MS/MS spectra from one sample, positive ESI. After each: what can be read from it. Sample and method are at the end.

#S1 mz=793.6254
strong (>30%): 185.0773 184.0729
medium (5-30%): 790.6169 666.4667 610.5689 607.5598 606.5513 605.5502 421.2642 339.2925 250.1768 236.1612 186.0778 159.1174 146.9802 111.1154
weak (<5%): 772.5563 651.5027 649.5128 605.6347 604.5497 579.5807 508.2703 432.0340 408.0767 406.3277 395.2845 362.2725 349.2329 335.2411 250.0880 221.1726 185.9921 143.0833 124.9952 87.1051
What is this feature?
Low-mass fragments fit 159.1174 C12H15+, 111.1154 C8H15+. Formula: undetermined. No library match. RT 533 s.

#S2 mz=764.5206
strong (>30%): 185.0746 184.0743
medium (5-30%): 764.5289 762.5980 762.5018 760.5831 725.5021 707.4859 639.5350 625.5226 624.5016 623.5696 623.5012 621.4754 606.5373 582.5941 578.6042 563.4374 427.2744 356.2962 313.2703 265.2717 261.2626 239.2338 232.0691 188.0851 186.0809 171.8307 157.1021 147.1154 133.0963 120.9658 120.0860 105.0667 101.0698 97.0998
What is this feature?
Best ion formula, uncertain: C43H75NO8P+. RT 600 s.

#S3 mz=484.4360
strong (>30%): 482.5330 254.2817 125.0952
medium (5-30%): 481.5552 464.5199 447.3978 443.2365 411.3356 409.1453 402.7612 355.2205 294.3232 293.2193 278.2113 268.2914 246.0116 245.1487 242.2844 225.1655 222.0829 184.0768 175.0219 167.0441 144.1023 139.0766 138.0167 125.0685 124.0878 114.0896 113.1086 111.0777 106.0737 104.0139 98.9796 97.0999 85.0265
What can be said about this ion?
Best ion formula, uncertain: C29H58NO4+. Some main peaks are unassigned, so the spectrum may be mixed. RT 567 s.

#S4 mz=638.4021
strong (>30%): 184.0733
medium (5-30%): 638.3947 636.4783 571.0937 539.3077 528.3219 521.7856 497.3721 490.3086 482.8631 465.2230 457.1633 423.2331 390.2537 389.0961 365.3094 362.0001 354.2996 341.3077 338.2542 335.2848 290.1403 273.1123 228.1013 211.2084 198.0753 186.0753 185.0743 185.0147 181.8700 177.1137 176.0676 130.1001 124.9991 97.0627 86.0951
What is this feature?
Low-mass fragments fit 86.0951 C5H12N+. Ranked ion formulas (unconfirmed): C31H61NO10P+, score 0.09. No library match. RT 457 s.

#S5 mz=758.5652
strong (>30%): 184.0729
medium (5-30%): 756.5724 716.7585 659.6175 631.4772 [C39H68O4P+] 626.3824 605.4805 593.0670 576.4785 574.4594 [C32H65NO5P+] 509.8665 502.3403 445.2558 444.8322 430.1227 413.1193 401.3301 394.7626 393.2632 [C23H37O5+] 375.2002 346.8940 343.8669 322.9624 284.8115 263.2457 252.1542 192.0011 185.0755 183.9534 176.0702 [C10H10NO2+] 146.9853 129.9980 104.1031 98.0679 86.0913 82.9499
Identity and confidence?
Likely the lipid PC 34:2 (C42H80NO8P, [M+H]+). (p = 0.75). RT 686 s.

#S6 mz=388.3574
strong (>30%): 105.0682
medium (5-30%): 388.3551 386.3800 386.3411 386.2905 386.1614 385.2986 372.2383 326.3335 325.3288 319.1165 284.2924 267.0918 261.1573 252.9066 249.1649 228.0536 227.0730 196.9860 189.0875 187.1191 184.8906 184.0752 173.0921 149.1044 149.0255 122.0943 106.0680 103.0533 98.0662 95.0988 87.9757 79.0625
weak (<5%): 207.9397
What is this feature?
Likely formula C26H45NO ([M+H]+, ion C26H46NO+). RT 604 s.

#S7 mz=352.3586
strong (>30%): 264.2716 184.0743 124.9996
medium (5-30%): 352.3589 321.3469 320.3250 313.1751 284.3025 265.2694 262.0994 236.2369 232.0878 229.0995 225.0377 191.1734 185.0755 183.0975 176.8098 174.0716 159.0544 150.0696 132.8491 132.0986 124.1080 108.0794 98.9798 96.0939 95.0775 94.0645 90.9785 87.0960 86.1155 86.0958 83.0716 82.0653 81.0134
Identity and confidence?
Low-mass fragments fit 86.0958 C5H12N+, 82.0653 C5H8N+. Formula: undetermined. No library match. RT 604 s.

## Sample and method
Species named by the depositors: Homo sapiens
Instrument: maXis
Preparation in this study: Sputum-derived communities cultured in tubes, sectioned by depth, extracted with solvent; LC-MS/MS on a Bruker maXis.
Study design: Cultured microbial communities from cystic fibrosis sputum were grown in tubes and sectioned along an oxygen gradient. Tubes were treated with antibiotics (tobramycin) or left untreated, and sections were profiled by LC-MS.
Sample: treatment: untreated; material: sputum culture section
Dataset: 3D WinCF Tubes
MassIVE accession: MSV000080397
